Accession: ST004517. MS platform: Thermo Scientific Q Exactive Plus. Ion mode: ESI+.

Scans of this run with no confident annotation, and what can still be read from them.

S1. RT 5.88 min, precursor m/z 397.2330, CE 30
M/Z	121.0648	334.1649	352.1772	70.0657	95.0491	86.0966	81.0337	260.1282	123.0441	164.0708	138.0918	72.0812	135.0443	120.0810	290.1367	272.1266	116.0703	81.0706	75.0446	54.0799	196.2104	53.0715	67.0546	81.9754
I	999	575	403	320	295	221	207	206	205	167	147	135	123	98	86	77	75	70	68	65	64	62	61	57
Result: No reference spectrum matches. Formula: undetermined. Low-mass fragments fit 121.0648 C8H9O+, 95.0491 C6H7O+, 70.0657 C4H8N+.

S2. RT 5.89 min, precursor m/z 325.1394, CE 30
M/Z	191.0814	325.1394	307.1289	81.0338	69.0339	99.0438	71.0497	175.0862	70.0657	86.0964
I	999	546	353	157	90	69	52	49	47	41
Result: [M+H]+ of C15H20N2O6, probably Quinoxalinedione + 2Methyl +, Cc1cc2[nH]c(=O)c(=O)n(CC(O)C(O)C(O)CO)c2cc1C. Class: Diazanaphthalenes.
Structure candidates for C15H20N2O6 [M+H]+, most likely first: Quinoxalinedione + 2Methyl +, Cc1cc2[nH]c(=O)c(=O)n(CC(O)C(O)C(O)CO)c2cc1C 83%; other 17%

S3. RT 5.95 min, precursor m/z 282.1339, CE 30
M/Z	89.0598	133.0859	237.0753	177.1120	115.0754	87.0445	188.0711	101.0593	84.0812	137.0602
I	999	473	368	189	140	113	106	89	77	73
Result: Ion formula C14H20NO5+; adduct and structure open. A better scan would help confirm this.

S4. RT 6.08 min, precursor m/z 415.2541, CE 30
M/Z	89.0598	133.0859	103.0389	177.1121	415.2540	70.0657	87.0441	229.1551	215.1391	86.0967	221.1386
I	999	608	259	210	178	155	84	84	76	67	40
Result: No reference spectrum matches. Formula: undetermined. Low-mass fragments fit 103.0389 C4H7O3+, 89.0598 C4H9O2+, 70.0657 C4H8N+.

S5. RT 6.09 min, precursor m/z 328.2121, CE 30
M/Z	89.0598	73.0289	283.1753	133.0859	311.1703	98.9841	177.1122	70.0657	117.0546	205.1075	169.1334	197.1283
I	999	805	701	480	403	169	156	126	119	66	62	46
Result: Tentative composition C17H30NO5+. Another ion of the same compound would help confirm this. The spectrum may be mixed.

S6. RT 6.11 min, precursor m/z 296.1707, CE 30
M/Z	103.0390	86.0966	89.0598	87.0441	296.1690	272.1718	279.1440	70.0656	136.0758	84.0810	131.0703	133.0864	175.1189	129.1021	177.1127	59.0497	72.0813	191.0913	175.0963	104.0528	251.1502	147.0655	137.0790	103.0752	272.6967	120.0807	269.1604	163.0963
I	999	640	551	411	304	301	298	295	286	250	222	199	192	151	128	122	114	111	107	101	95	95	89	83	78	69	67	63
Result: Tentative composition C12H26NO7+.

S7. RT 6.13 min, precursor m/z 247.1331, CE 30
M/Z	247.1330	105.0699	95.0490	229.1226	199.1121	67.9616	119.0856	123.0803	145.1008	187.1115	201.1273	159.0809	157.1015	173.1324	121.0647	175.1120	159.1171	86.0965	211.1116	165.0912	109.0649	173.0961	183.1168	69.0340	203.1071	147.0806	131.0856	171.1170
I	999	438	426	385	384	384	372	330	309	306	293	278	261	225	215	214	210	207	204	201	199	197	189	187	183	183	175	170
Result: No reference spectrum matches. Formula: undetermined. Losses from the precursor: H2O to 229.1226, CH2O2 to 201.1273, C2H4O2 to 187.1115, C2H2O3 to 173.1324. Low-mass fragments fit 119.0856 C9H11+, 105.0699 C8H9+, 95.0490 C6H7O+.

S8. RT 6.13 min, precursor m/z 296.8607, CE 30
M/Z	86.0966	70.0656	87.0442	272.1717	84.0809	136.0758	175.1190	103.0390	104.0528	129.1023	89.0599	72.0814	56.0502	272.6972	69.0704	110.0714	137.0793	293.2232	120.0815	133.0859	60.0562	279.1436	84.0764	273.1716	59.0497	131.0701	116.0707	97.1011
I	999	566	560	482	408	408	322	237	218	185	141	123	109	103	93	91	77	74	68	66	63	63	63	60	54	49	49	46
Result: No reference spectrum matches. Formula: undetermined. Low-mass fragments fit 87.0442 C4H7O2+, 86.0966 C5H12N+, 70.0656 C4H8N+. The spectrum may be mixed.

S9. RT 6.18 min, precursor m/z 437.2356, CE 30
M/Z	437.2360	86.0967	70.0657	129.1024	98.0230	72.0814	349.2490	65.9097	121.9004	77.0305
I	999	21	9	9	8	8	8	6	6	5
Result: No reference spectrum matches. Formula: undetermined. Low-mass fragments fit 129.1024 C6H13N2O+, 86.0967 C5H12N+, 70.0657 C4H8N+.

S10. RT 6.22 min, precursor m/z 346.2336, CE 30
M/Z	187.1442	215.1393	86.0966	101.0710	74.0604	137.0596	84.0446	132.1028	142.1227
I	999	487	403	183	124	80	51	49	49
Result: Tentatively Thr-Leu-Ile, CCC(C)C(NC(=O)C(CC(C)C)NC(=O)C(N)C(C)O)C(=O)O or a related isomer (C16H31N3O5, [M+H]+).
Structure candidates for C16H31N3O5 [M+H]+, most likely first: Thr-Ile-Ile, CCC(C)C(NC(=O)C(NC(=O)C(N)C(C)O)C(C)CC)C(=O)O 13%; Thr-Ile-Leu, CCC(C)C(NC(=O)C(N)C(C)O)C(=O)NC(CC(C)C)C(=O)O 7%; Thr-Leu-Ile, CCC(C)C(NC(=O)C(CC(C)C)NC(=O)C(N)C(C)O)C(=O)O 5%; other 75%

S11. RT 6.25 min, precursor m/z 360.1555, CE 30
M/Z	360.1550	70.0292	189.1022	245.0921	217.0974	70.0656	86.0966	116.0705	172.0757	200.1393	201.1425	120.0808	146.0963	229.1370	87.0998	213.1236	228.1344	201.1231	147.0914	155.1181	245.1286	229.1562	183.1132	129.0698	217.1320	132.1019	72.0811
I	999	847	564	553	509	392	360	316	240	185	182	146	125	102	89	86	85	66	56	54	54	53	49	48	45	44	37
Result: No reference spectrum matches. Formula candidates: C18H22N3O5+, score 0.78. Top candidate: [M+H]+ of C18H21N3O5. Low-mass fragments fit 86.0966 C5H12N+, 70.0656 C4H8N+, 70.0292 C3H4NO+.

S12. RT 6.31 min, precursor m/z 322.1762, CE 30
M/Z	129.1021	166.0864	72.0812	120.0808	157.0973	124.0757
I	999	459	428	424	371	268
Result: Tentatively Val-Gly-Phe, CC(C)C(N)C(=O)NCC(=O)NC(Cc1ccccc1)C(=O)O or a related isomer (C16H23N3O4, [M+H]+). Class: Polypeptides.
Structure candidates for C16H23N3O4 [M+H]+, most likely first: Val-Gly-Phe, CC(C)C(N)C(=O)NCC(=O)NC(Cc1ccccc1)C(=O)O 68%; other 32%

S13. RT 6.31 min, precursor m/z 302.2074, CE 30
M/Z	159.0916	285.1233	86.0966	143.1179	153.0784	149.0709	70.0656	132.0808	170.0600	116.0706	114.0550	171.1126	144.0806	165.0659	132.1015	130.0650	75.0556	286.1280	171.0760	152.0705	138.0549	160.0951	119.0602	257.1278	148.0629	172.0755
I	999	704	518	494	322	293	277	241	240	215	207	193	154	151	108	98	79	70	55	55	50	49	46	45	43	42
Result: Ion C14H28N3O4+, likely [M+H]+ of C14H27N3O4; structure open. The spectrum may be mixed.

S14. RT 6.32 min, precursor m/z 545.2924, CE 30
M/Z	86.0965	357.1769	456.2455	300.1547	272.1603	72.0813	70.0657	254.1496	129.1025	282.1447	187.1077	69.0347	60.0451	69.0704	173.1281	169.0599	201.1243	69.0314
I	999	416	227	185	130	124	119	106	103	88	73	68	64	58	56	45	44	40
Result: Tentative composition C23H41N6O9+. This spectrum alone may not be enough to confirm it.

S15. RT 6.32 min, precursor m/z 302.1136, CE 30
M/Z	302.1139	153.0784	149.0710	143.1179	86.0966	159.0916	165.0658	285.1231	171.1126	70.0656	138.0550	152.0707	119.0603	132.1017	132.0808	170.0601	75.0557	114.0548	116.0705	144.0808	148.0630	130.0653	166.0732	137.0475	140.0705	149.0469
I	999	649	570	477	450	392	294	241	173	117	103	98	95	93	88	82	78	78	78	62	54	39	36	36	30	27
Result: Ion C15H16N3O4+, likely [M+H]+ of C15H15N3O4; structure open. The spectrum may be mixed.

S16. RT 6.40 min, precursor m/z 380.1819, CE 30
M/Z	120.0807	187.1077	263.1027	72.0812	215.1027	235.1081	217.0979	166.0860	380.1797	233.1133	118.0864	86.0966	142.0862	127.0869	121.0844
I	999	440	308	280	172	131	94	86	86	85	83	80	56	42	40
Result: Tentatively Asp-Val-Phe, CC(C)C(NC(=O)C(N)CC(=O)O)C(=O)NC(Cc1ccccc1)C(=O)O or a related isomer (C18H25N3O6, [M+H]+). Class: Polypeptides.
Structure candidates for C18H25N3O6 [M+H]+, most likely first: Asp-Val-Phe, CC(C)C(NC(=O)C(N)CC(=O)O)C(=O)NC(Cc1ccccc1)C(=O)O 69%; other 31%

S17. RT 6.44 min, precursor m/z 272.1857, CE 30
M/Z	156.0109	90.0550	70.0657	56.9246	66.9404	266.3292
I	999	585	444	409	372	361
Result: Tentative composition C14H26NO4+. A better scan would help confirm this. Much of the strong signal is not assigned to this ion.

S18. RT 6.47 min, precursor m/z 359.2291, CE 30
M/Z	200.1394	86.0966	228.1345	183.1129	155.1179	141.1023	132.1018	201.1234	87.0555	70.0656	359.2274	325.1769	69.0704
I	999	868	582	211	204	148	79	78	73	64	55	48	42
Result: Tentatively Asn-Leu-Ile, CCC(C)C(NC(=O)C(CC(C)C)NC(=O)C(N)CC(N)=O)C(=O)O or a related isomer (C16H30N4O5, [M+H]+). Class: Polypeptides.

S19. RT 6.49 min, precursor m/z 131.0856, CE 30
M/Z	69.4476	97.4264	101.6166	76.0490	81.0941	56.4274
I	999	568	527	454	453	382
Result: Ion formula C10H11+; adduct and structure open. Possibly formed in the source. Much of the strong signal is not assigned to this ion. The spectrum may be mixed.
